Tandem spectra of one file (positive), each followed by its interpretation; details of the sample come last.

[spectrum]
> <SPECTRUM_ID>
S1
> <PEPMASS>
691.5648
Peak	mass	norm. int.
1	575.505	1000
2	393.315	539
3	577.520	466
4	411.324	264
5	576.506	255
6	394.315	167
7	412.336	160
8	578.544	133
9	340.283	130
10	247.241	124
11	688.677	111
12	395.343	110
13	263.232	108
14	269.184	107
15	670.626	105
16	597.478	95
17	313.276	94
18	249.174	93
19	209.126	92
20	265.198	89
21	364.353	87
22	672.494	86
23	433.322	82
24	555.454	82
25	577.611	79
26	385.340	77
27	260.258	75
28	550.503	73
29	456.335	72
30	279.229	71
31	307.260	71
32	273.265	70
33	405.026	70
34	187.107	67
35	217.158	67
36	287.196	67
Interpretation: Tentative composition C46H75O4+. Another ion of the same compound would help confirm this. Retention time: 10.3 min.
Peak assignments: m/z 578.544 C41H70O+• | m/z 577.520 C37H69O4+ | m/z 575.505 C37H67O4+ | m/z 411.324 C28H43O2+ | m/z 393.315 C28H41O+ | m/z 247.241 C18H31+ | m/z 217.158 C15H21O+

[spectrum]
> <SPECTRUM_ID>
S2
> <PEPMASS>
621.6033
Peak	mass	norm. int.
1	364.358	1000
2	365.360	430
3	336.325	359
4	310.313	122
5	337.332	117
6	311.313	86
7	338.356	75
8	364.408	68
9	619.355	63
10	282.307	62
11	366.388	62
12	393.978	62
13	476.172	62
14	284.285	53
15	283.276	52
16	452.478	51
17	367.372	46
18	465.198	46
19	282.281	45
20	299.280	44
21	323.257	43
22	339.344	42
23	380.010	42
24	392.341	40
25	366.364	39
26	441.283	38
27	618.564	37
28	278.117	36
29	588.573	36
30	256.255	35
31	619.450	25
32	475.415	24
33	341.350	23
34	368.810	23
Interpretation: Tentative composition C40H78NO3+. The selected precursor is its M+1 isotope peak. Retention time: 10.4 min.

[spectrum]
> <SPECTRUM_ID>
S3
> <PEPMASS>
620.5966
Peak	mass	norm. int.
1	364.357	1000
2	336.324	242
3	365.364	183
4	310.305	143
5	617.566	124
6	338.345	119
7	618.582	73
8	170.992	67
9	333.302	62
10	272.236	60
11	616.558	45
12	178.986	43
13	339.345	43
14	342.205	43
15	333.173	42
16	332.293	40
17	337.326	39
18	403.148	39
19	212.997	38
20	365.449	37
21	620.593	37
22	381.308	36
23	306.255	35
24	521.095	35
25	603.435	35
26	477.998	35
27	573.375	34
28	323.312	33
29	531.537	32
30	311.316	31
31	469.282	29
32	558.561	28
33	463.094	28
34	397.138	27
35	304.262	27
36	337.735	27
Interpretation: Tentative composition C40H78NO3+. Retention time: 10.4 min.
Peak assignments: m/z 620.593 C40H78NO3+ (precursor) | m/z 364.357 C24H46NO+ | m/z 336.324 C22H42NO+ | m/z 332.293 C22H38NO+ | m/z 272.236 C19H30N+

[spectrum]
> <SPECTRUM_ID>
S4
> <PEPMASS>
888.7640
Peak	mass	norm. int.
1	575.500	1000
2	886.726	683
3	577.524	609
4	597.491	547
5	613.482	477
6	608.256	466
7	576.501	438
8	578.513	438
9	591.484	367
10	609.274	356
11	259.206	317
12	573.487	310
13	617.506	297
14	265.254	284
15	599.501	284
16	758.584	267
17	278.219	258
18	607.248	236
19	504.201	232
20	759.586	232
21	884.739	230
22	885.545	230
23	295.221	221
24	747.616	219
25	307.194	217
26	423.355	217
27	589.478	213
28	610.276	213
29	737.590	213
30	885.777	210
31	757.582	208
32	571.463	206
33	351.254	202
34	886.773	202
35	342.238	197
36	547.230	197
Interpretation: Tentative composition C55H102NO7+. Retention time: 10.6 min.

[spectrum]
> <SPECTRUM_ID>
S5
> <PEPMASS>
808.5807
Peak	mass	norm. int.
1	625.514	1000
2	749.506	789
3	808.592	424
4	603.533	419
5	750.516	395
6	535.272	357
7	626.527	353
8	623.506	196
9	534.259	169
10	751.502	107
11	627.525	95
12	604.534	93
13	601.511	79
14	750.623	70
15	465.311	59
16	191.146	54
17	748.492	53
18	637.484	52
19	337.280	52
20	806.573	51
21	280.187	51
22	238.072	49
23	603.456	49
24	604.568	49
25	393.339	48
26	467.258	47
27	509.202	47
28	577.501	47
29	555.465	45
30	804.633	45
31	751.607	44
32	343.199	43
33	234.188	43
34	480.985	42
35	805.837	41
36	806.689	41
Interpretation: Probably PC 36:2, C44H84NO8P, as [M+Na]+. Retention time: 10.6 min.
Peak assignments: m/z 750.516 C41H76NaO8P+• | m/z 749.506 C41H75NaO8P+ | m/z 637.484 C41H65O5+ | m/z 280.187 C14H27NNaO3+

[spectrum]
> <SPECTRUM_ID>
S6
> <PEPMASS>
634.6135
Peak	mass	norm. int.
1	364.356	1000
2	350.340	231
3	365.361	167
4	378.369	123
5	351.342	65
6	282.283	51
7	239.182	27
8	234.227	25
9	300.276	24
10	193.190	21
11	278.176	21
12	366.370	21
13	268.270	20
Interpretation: Probably Cer 41:2;O2, C41H79NO3, as [M+H]+. Retention time: 10.6 min.
Peak assignments: m/z 364.356 C24H46NO+ | m/z 350.340 C23H44NO+

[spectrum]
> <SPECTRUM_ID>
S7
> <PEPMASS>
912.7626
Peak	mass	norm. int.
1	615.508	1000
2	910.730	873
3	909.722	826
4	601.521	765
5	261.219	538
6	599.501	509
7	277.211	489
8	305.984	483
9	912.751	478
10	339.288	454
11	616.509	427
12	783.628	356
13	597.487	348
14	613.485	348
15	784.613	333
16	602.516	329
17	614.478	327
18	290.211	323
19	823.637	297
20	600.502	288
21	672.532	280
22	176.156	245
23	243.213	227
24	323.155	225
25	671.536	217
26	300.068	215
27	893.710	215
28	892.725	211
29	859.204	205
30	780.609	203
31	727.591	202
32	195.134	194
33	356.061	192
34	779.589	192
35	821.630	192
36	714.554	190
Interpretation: The ion is C55H103NNaO7+. Another ion of the same compound would help confirm this. Retention time: 10.9 min.

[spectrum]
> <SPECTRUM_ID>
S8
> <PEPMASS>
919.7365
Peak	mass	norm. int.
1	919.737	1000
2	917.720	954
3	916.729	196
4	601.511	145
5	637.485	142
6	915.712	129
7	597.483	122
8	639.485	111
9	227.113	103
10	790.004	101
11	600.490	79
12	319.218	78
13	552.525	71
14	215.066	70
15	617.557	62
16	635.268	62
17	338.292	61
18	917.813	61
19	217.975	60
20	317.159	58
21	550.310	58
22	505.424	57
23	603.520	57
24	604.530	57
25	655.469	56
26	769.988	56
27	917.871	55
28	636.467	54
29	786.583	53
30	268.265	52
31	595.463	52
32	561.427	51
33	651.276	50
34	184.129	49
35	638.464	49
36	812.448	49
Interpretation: Tentative composition C57H100NaO7+. This spectrum alone may not be enough to confirm it. Retention time: 11.1 min.

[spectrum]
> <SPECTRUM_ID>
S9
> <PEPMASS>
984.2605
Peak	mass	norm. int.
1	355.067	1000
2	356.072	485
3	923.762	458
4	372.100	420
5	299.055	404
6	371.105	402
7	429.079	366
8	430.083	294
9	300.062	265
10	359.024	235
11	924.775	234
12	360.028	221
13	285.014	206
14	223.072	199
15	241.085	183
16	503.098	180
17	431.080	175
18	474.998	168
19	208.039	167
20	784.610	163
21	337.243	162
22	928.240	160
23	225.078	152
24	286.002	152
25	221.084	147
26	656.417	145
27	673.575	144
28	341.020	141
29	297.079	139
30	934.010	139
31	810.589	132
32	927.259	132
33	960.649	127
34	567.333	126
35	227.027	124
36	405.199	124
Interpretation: Likely siloxane background ion. This scan alone may not settle the call. Retention time: 11.7 min.

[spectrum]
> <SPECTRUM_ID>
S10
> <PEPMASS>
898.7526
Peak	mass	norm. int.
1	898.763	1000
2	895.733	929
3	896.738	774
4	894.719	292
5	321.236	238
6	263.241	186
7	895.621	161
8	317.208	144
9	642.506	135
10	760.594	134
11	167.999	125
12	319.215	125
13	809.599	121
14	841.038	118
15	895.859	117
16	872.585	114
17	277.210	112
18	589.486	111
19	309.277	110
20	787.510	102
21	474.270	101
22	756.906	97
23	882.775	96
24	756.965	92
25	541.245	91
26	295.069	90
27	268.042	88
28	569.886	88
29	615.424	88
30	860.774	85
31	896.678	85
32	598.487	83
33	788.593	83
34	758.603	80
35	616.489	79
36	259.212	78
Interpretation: Tentative composition C55H102NaO7+. The selected precursor is its M+1 isotope peak. Retention time: 11.8 min.

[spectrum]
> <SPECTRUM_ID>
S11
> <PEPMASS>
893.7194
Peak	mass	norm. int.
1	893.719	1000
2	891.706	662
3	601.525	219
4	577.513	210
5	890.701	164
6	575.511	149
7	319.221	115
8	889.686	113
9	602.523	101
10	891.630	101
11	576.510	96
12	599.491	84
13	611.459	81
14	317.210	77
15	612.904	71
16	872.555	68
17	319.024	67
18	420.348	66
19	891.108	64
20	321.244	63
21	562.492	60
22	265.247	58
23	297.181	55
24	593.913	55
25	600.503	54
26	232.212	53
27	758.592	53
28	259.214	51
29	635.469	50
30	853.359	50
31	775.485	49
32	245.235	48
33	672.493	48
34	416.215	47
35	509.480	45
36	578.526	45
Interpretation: Tentative composition C55H98NaO7+. This spectrum alone may not be enough to confirm it. Retention time: 11.8 min.

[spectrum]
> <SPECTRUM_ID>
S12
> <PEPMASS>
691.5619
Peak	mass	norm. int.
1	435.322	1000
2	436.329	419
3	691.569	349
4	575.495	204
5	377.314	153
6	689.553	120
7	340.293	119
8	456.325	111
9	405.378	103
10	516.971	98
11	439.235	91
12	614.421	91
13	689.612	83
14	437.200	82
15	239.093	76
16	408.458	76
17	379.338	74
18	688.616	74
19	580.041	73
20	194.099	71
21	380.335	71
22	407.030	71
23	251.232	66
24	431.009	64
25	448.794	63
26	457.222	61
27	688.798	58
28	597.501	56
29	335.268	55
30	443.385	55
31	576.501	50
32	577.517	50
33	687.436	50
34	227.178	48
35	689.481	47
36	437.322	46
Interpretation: Tentative composition C44H76NaO4+. Retention time: 11.9 min.
Peak assignments: m/z 691.569 C44H76NaO4+ (precursor) | m/z 443.385 C28H52NaO2+ | m/z 436.329 C28H45NaO2+• | m/z 435.322 C28H44NaO2+

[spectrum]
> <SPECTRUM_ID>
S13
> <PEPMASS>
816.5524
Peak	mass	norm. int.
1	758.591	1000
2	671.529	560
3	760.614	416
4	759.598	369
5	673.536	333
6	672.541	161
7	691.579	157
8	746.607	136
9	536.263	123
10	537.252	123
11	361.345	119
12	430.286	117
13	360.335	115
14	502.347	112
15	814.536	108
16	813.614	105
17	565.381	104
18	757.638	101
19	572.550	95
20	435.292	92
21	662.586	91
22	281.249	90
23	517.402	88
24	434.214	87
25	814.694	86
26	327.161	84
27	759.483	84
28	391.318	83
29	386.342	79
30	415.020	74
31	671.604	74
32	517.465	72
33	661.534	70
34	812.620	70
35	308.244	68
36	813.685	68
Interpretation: Tentative composition C47H79NO8P+. Much of the strong signal is not assigned to this ion. Retention time: 12.0 min.

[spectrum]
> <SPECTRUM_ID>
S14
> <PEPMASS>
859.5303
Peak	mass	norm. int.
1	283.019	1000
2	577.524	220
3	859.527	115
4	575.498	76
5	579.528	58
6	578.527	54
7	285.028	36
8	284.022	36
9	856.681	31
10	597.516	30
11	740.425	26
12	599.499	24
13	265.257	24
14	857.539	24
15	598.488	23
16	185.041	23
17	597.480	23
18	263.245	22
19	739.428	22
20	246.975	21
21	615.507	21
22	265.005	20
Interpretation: Ion C43H81NaO13P+, likely [M+Na]+ of C43H81O13P; structure open. Class: Glycerophospholipids. Retention time: 12.1 min.
Peak assignments: m/z 859.527 C43H81NaO13P+ (precursor) | m/z 575.498 C35H68NaO4+ | m/z 283.019 C6H13NaO9P+

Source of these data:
Mass spectrometer: maXis
Method: C18 reversed phase, ESI, maXis Q-TOF
Run type: standard
Title: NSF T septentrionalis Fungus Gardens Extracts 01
